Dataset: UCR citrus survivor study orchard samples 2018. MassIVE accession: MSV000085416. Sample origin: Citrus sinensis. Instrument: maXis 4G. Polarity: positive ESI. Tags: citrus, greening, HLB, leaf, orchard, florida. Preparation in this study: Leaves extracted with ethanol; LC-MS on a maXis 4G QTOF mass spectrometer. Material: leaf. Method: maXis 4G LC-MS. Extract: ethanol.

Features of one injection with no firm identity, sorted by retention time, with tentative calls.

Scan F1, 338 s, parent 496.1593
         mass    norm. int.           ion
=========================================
      215.055           142
      243.051            51
      258.075           664  C14H12NO4+
      259.078           127
      286.070           793  C15H12NO5+
      287.074           166
      288.084            48
      478.152            49
      478.204            32
      496.160           999 C26H26NO9+ (precursor)
-> C26H26NO9+; most likely C26H25NO9 as [M+H]+. No structure assigned. Estimated probability 0.76.
Chance of each structure for C26H25NO9 [M+H]+: COc1cc(O)c2c(=O)c3ccc4c(c3n(C)c2c1)OC(CO)C(c1cc(OC)c(O)c(OC)c1)O4 (in silico) (0.14); not listed (0.86)

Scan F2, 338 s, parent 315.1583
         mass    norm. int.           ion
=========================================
      131.048            92      C9H7O+
      159.043           114    C10H7O2+
      187.038           999    C11H7O3+
      188.042           137
      199.037            69    C12H7O3+
      215.069            50   C13H11O3+
      223.073            69
      229.084            55 C14H13O3+ loss of C5H10O
      241.085           287 C15H13O3+ loss of C4H10O
      257.079           204 C15H13O4+ loss of C4H10
      259.097           365
      313.142            98
      315.159           965 C19H23O4+ (precursor)
-> Tentatively CC(C)=CCc1c2c(cc3ccc(=O)oc13)CC(C(C)(C)O)O2 or a related isomer (C19H22O4, [M+H]+). Estimated probability 0.65.
Chance of each structure for C19H22O4 [M+H]+: CC(C)=CCc1c2c(cc3ccc(=O)oc13)CC(C(C)(C)O)O2 (0.37); CC(C)=CCc1cc2ccc(=O)oc2c2c1OC(C(C)(C)O)C2 (in silico) (0.03); not listed (0.60)

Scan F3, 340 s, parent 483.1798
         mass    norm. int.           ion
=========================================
      131.048           171      C9H7O+
      159.043            84    C10H7O2+
      187.037            91    C11H7O3+
      189.054           700    C11H9O3+
      203.070           265   C12H11O3+
      229.050           183
      229.086           545
      251.069           109   C16H11O3+
      252.070            88
      259.096           999   C15H15O4+
      267.100            93   C17H15O3+
      281.117           480
      307.133            96
      483.179           646 C30H27O6+ (precursor)
-> C30H27O6+; most likely C30H26O6 as [M+H]+. No structure assigned. Class: Coumarins and derivatives. Estimated probability 0.81.

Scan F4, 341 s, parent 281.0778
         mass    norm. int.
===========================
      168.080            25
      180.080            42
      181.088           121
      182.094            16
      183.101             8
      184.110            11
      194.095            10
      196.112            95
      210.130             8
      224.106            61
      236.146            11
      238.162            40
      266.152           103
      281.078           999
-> Ion formula probably C15H14NaO4+. A better scan would help confirm this.

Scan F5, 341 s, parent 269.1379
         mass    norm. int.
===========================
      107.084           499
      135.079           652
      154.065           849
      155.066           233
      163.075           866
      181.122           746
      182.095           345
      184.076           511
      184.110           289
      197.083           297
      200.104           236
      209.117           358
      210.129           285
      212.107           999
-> Neutral losses: C2H4O2 to 209.117, C6H10O5 to 107.084. Formula: undetermined. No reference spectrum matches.

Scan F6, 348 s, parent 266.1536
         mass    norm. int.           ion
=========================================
      105.070           120       C8H9+
      168.081           174 C12H10N+ loss of C6H10O
      180.081           277 C13H10N+ loss of C5H10O
      181.088           622   C13H11N+•
      182.096           142 C13H12N+ loss of C5H8O
      194.096           132 C14H12N+ loss of C4H8O
      196.112           320 C14H14N+ loss of C4H6O
      197.117            76
      218.096            93 C16H12N+ loss of C2H8O
      224.107           259
      238.160           302
      248.147           107
      251.059           118
      266.153           999 C18H20NO+ (precursor)
-> C18H20NO+; most likely C18H19NO as [M+H]+. No structure assigned. A better scan would help confirm this. Estimated probability 0.76.

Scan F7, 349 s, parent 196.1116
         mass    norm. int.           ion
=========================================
      134.019           100
      142.063            71
      143.024            53
      161.035           197
      167.070            69
      170.040           214
      173.046            56
      179.071            53
      180.081           151 C13H10N+ loss of CH4
      181.087           999   C13H11N+•
      182.050            77
      182.089            94
      193.058            98
      196.112           956 C14H14N+ (precursor)
-> C14H14N+; most likely C14H13N as [M+H]+. No structure assigned. A better scan would help confirm this. Estimated probability 0.73.

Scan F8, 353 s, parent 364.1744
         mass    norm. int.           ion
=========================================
       85.063            79      C5H9O+
      175.037           194    C10H7O3+
      203.034            40
      203.070            41   C12H11O3+
      217.084            46   C13H13O3+
      227.069           458
      228.071            51
      245.080           999   C14H13O4+
      246.084           145
      329.137           907 C19H21O5+ loss of H2O + NH3
      330.139           150
      340.105            81
      347.148           333 C19H23O6+ loss of NH3
      348.149            65
-> Tentatively CC(C)CC(=O)OC1C(O)c2c(ccc3ccc(=O)oc23)OC1(C)C or a related isomer (C19H22O6, [M+NH4]+). Class: Coumarins and derivatives. Estimated probability 0.51.
Chance of each structure for C19H22O6 [M+NH4]+: CC(C)CC(=O)OC1C(O)c2c(ccc3ccc(=O)oc23)OC1(C)C (0.34); CC(C)CC(=O)OC1c2c(ccc3ccc(=O)oc23)OC(C)(C)C1O (0.08); CCC(C)C(=O)OC1C(O)c2c(ccc3ccc(=O)oc23)OC1(C)C (0.06); CCC(C)C(=O)OC1c2c(ccc3ccc(=O)oc23)OC(C)(C)C1O (0.03); not listed (0.49)
